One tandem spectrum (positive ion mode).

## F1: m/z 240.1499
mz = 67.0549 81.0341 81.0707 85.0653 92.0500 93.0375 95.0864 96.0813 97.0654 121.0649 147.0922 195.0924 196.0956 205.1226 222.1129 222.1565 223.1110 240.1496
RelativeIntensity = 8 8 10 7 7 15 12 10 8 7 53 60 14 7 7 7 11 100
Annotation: Losses from the precursor: C2H7N to 195.0924. By mass alone: 147.0922 C9H11N2+, 95.0864 C7H11+, 81.0707 C6H9+. Ranked ion formulas (unconfirmed): C15H18N3+ (57% of fragment height). The first would be C15H17N3 as [M+H]+. Eluted at 666 s.

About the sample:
Species: Cyrtopodium glutiniferum
Acquired on: Q Exactive Plus
Study design: Extracts of the orchid Cyrtopodium glutiniferum from the Brazilian Atlantic Forest were profiled by LC-MS for bioprospecting of potentially therapeutic compounds. Runs come from two sample groups, each with three samples injected in triplicate.
Preparation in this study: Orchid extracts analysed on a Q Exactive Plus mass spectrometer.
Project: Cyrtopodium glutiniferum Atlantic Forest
